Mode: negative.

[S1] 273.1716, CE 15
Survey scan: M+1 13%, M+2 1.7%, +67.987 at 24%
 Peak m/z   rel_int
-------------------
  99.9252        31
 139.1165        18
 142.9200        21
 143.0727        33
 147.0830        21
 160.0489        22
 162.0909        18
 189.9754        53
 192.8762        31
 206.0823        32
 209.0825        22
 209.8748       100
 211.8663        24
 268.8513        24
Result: The ion is C14H25O5-. A better scan would help confirm this. Some main peaks are unassigned, so the spectrum may be mixed. Retention 5.5 min.

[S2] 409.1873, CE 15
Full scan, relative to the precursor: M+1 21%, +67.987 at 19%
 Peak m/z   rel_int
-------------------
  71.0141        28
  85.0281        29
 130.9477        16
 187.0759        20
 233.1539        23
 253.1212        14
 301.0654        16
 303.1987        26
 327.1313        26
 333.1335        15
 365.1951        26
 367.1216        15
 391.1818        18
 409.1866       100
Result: Best ion formula, uncertain: C21H29O8-. Retention 5.5 min.

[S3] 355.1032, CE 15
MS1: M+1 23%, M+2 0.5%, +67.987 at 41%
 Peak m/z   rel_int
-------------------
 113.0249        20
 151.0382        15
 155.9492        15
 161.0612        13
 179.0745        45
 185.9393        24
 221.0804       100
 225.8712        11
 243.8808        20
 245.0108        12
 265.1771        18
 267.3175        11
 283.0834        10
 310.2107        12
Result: Best ion formula, uncertain: C16H19O9-. Some main peaks are unassigned, so the spectrum may be mixed. Retention 5.5 min.

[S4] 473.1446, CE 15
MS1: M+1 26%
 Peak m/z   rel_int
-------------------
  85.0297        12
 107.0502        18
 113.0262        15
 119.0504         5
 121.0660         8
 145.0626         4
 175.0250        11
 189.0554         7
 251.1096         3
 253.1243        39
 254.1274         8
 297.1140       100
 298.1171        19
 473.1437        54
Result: C24H25O10-; most likely C24H26O10 as [M-H]-. No structure assigned. Confidence 0.78. Retention 5.6 min.
Annotated peaks: 85.0297 = C4H5O2-; 107.0502 = C7H7O-; 119.0504 = C8H7O-; 121.0660 = C8H9O-; 175.0250 = C6H7O6-; 189.0554 = C11H9O3-; 253.1243 = C17H17O2-; 297.1140 = C18H17O4-; 473.1437 = C24H25O10- precursor
Chance of each structure for C24H26O10 [M-H]-: Enterolactone 3''-glucuronide, O=C1OCC(Cc2cccc(OC3OC(C(=O)O)C(O)C(O)C3O)c2)C1Cc1cccc(O)c1 (0.34); Enterolactone 3'-glucuronide, O=C1OCC(Cc2cccc(O)c2)C1Cc1cccc(OC2OC(C(=O)O)C(O)C(O)C2O)c1 (0.19); other (0.47)

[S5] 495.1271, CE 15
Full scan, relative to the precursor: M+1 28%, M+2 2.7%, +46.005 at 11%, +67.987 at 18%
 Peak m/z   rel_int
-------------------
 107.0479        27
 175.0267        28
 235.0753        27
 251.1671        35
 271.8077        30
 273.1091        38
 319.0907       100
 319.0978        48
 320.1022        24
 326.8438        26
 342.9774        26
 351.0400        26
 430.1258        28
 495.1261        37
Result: Best ion formula, uncertain: C24H24NaO10-. This ion alone may not settle the call. Retention 5.6 min.

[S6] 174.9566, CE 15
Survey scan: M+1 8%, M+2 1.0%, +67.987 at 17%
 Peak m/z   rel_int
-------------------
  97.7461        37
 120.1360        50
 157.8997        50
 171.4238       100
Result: Best ion formula, uncertain: CH5O6P2-. A better scan would help confirm this. Some main peaks are unassigned, so the spectrum may be mixed. Retention 5.6 min.

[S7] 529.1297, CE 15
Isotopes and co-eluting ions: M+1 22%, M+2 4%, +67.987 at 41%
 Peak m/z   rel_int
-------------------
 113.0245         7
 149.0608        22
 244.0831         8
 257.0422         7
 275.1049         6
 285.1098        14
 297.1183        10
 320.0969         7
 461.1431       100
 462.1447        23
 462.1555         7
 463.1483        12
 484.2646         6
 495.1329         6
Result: Best ion formula, uncertain: C24H26NaO12-. This ion alone may not settle the call. Confidence 0.56. Retention 5.7 min.
Annotated peaks: 113.0245 = C5H5O3-; 149.0608 = C9H9O2-; 257.0422 = C12H10NaO5-; 275.1049 = C17H16NaO2-; 285.1098 = C15H18NaO4-

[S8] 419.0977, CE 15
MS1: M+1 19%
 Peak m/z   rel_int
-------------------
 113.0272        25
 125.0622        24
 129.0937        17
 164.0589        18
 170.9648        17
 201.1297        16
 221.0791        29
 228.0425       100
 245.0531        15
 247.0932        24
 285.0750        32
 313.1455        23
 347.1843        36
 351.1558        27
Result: Best ion formula, uncertain: C20H19O10-. Some main peaks are unassigned, so the spectrum may be mixed. Retention 5.7 min.

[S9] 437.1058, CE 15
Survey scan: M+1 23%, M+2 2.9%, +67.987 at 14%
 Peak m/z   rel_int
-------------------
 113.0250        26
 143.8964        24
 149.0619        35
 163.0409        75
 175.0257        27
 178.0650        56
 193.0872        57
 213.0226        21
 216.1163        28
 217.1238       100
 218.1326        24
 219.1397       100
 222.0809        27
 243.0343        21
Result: Fragments with one fitting formula: 113.0250 C5H5O3-. Often a marker: 113.0250 (hexuronic acid or hexose fragment); isomers are possible. Retention 5.7 min.

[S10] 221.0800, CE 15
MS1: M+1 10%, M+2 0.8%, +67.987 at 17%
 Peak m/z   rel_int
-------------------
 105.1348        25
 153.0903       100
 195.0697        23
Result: Best ion formula, uncertain: C10H14NaO4-. This ion alone may not settle the call. Confidence 0.85. Retention 5.8 min.

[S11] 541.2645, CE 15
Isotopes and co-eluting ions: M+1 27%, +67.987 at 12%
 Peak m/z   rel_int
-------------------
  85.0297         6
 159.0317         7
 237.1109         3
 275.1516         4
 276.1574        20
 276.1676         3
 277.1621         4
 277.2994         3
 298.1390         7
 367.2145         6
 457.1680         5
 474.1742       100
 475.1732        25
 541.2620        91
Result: Best ion formula, uncertain: C27H41O11-. A better scan would help confirm this. Some main peaks are unassigned, so the spectrum may be mixed. Retention 5.9 min.

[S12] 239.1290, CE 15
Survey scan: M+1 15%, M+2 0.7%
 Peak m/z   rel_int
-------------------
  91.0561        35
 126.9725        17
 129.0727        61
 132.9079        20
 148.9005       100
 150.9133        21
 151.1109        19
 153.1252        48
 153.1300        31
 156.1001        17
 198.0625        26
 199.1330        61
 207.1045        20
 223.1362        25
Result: Best ion formula, uncertain: C13H19O4-. May be an in-source fragment. Some main peaks are unassigned, so the spectrum may be mixed. Retention 5.9 min.

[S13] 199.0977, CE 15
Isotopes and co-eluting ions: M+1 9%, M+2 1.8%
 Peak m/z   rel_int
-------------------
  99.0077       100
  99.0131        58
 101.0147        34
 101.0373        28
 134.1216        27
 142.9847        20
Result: Best ion formula, uncertain: C10H15O4-. Some main peaks are unassigned, so the spectrum may be mixed. Retention 6.0 min.

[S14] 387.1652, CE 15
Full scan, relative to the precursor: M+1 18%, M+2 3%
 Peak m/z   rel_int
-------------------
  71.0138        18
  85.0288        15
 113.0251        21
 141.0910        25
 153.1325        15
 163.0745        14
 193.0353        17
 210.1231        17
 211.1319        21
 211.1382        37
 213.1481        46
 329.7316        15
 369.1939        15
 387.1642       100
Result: Best ion formula, uncertain: C18H27O9-. A better scan would help confirm this. Retention 6.1 min.

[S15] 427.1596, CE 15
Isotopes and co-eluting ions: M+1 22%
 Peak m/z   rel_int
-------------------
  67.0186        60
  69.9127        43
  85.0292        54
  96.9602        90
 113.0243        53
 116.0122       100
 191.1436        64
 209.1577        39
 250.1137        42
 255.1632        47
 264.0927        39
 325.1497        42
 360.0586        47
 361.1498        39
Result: Best ion formula, uncertain: C20H27O10-. A better scan would help confirm this. Retention 6.1 min.

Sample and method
Acquired on: Waters SYNAPT G2-S
